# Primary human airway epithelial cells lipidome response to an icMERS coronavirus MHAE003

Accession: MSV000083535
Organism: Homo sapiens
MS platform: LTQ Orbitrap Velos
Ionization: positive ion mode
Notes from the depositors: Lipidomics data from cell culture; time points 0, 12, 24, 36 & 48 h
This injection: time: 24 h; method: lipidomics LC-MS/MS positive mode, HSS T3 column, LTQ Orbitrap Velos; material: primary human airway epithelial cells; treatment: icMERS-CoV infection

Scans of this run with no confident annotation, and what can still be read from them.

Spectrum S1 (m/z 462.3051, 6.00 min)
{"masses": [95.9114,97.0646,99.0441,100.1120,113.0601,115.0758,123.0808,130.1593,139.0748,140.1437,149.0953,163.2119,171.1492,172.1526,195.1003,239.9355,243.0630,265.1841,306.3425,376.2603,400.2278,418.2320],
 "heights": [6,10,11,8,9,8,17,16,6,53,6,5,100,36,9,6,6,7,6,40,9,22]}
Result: Small ions: 140.1437 C9H18N+, 130.1593 C8H20N+, 123.0808 C8H11O+, 115.0758 C6H11O2+, 113.0601 C6H9O2+, 100.1120 C6H14N+. No confident formula. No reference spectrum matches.

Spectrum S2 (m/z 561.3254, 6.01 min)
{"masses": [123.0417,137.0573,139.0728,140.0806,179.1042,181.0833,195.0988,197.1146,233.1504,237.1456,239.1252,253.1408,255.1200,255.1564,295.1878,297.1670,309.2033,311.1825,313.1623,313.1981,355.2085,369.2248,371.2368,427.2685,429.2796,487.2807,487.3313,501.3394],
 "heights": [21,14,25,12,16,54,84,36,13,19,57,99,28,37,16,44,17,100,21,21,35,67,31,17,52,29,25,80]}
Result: Tentative composition C26H50NaO11+. Confidence 0.59.
Peak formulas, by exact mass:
- 123.0417 C5H8NaO2+
- 137.0573 C6H10NaO2+
- 139.0728 C6H12NaO2+
- 179.1042 C9H16NaO2+
- 181.0833 C8H14NaO3+
- 195.0988 C9H16NaO3+
- 197.1146 C9H18NaO3+
- 233.1504 C13H22NaO2+
- 237.1456 C12H22NaO3+
- 239.1252 C11H20NaO4+
- 253.1408 C12H22NaO4+
- 255.1200 C11H20NaO5+
- 255.1564 C12H24NaO4+
- 295.1878 C15H28NaO4+
- 297.1670 C14H26NaO5+
- 309.2033 C16H30NaO4+
- 311.1825 C15H28NaO5+
- 313.1623 C14H26NaO6+
- 313.1981 C15H30NaO5+
- 355.2085 C17H32NaO6+
- 369.2248 C18H34NaO6+
- 429.2796 C21H42NaO7+

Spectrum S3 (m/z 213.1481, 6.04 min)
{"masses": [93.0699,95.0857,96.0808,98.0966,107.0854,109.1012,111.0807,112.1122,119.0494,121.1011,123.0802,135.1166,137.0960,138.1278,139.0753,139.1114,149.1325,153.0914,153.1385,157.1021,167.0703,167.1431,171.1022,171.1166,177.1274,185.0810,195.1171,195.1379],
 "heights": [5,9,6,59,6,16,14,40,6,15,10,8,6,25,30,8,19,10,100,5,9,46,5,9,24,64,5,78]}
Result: Ion C12H21O3+, likely [M+H]+ of C12H20O3; structure open.

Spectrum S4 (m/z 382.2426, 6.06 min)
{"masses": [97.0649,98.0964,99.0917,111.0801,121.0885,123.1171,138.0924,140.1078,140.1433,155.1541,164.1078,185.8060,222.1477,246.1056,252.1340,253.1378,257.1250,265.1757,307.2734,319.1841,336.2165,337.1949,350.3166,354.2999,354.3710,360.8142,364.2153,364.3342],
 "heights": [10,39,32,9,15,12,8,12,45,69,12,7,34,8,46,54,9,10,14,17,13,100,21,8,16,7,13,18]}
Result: Small ions: 164.1078 C10H14NO+, 155.1541 C9H19N2+, 140.1433 C9H18N+, 140.1078 C8H14NO+, 123.1171 C9H15+, 99.0917 C5H11N2+, 98.0964 C6H12N+. No confident formula. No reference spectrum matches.

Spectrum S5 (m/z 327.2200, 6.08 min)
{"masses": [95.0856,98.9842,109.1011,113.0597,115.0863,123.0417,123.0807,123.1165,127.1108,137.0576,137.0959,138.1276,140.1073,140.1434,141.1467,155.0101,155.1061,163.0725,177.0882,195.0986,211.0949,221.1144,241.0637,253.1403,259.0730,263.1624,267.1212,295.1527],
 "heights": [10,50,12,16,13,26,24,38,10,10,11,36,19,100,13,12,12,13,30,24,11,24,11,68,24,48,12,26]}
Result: Small ions: 140.1434 C9H18N+, 140.1073 C8H14NO+, 138.1276 C9H16N+, 123.1165 C9H15+, 123.0807 C8H11O+, 115.0863 C5H11N2O+, 109.1011 C8H13+, 95.0856 C7H11+. No confident formula. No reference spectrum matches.

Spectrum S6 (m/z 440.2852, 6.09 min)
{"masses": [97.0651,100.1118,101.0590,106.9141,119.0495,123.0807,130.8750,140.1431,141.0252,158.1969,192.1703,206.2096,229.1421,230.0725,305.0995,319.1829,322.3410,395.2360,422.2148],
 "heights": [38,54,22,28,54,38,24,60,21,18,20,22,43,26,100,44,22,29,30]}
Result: Small ions: 140.1431 C9H18N+, 123.0807 C8H11O+, 100.1118 C6H14N+, 97.0651 C6H9O+. No confident formula. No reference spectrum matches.

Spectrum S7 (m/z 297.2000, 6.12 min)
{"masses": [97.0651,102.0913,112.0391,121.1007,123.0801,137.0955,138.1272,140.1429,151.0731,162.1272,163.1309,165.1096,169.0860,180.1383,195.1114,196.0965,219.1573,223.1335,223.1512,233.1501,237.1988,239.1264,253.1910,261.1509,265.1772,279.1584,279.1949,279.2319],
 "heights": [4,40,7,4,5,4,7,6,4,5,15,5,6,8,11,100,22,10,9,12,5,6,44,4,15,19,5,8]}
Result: Small ions: 140.1429 C9H18N+, 138.1272 C9H16N+. No confident formula. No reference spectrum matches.

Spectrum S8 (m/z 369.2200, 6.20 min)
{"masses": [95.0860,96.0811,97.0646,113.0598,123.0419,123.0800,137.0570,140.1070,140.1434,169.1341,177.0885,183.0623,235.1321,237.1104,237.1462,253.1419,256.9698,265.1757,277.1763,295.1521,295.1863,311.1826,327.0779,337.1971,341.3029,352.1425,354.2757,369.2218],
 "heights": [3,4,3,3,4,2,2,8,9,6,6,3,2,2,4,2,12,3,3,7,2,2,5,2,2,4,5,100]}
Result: Small ions: 169.1341 C9H17N2O+, 140.1434 C9H18N+, 96.0811 C6H10N+, 95.0860 C7H11+. No confident formula. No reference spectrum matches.

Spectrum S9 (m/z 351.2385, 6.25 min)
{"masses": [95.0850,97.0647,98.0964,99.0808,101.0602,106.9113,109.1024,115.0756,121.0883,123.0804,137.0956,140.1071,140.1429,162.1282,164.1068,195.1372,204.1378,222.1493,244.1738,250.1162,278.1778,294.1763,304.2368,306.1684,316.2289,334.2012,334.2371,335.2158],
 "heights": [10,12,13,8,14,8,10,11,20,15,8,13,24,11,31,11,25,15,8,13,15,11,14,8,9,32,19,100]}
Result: Small ions: 162.1282 C11H16N+, 140.1429 C9H18N+, 115.0756 C6H11O2+, 101.0602 C5H9O2+, 99.0808 C6H11O+, 98.0964 C6H12N+, 95.0850 C7H11+. No confident formula. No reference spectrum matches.

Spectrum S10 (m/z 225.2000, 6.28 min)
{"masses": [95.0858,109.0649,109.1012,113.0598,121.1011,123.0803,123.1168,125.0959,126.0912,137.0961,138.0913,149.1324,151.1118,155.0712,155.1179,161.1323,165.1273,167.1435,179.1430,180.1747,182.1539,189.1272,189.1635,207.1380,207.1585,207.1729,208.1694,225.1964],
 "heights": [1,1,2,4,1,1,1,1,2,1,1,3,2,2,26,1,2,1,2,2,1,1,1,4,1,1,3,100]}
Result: No confident formula. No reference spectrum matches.

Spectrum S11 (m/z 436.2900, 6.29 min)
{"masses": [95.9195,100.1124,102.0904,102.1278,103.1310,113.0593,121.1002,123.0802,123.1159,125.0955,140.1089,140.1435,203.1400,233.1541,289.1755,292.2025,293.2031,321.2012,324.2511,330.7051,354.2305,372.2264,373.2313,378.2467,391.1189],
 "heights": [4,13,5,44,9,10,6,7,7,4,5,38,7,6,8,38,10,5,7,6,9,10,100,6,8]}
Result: Small ions: 140.1435 C9H18N+, 102.1278 C6H16N+, 100.1124 C6H14N+. No confident formula. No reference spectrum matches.

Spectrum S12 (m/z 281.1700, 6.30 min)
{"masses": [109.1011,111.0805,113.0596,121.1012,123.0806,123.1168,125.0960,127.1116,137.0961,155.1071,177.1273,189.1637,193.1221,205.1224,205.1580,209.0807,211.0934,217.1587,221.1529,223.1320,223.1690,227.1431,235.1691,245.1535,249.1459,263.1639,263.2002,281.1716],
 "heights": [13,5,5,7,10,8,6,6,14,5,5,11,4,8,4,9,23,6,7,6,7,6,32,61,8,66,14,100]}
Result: Small ions: 123.1168 C9H15+, 121.1012 C9H13+, 109.1011 C8H13+. No confident formula. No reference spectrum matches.

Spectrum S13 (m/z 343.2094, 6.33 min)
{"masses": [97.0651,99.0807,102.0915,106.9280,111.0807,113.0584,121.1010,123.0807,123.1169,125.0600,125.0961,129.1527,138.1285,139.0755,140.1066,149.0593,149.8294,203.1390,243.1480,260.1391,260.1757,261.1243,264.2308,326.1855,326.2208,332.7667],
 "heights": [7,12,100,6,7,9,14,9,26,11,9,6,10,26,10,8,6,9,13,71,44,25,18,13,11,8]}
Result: Small ions: 138.1285 C9H16N+, 125.0600 C7H9O2+, 123.1169 C9H15+, 123.0807 C8H11O+, 121.1010 C9H13+, 111.0807 C7H11O+, 99.0807 C6H11O+, 97.0651 C6H9O+. Candidate ion formulas, none certain: C17H28N4NaO2+ 0.18. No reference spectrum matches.

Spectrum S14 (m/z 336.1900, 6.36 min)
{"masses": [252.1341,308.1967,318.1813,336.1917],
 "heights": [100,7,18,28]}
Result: Losses from the precursor: H2O to 318.1813. Candidate ion formulas, none certain: C17H26N3O4+ 0.89. Top candidate: [M+H]+ of C17H25N3O4. Under C17H26N3O4+: peaks explained: 318.1813 C17H24N3O3+, 308.1967 C16H26N3O3+, 252.1341 C12H18N3O3+. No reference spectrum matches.

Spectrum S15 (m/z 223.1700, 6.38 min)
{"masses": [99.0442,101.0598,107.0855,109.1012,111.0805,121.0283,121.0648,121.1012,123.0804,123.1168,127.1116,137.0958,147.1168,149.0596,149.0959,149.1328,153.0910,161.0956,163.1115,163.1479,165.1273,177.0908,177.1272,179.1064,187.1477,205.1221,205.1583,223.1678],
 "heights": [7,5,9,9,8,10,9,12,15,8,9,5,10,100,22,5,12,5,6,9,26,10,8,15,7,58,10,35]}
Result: Ion C14H23O2+, likely [M+H]+ of C14H22O2; structure open.

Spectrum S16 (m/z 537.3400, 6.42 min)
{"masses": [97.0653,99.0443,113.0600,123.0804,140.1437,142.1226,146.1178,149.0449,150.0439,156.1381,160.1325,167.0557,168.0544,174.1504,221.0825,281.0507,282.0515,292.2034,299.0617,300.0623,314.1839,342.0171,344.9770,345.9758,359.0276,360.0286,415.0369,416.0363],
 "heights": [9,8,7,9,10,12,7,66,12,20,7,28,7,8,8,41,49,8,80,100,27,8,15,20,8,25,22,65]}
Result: Small ions: 146.1178 C7H16NO2+, 140.1437 C9H18N+, 113.0600 C6H9O2+, 99.0443 C5H7O2+, 97.0653 C6H9O+. No confident formula. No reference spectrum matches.

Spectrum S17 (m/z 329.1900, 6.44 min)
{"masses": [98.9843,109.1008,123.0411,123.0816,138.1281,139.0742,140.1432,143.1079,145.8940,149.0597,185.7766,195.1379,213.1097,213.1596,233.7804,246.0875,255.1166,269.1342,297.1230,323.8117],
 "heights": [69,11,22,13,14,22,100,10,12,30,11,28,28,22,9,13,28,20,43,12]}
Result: Small ions: 140.1432 C9H18N+, 138.1281 C9H16N+, 109.1008 C8H13+. No confident formula. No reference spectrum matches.

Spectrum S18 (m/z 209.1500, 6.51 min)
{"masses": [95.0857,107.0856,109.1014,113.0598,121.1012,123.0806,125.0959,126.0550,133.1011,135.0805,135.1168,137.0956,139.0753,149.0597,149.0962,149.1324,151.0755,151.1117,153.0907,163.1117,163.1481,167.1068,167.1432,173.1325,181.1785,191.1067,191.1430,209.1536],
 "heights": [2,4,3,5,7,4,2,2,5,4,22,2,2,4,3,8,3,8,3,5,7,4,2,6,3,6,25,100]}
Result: No confident formula. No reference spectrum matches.

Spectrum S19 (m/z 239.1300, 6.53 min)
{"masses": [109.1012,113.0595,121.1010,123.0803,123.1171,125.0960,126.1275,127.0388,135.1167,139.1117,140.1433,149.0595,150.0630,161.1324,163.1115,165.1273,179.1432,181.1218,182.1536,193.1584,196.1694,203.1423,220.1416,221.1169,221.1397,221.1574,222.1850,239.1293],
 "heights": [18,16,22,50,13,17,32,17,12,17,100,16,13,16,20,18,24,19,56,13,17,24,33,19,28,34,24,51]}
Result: Small ions: 161.1324 C12H17+, 135.1167 C10H15+, 126.1275 C8H16N+, 123.1171 C9H15+, 121.1010 C9H13+, 109.1012 C8H13+. No confident formula. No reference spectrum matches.
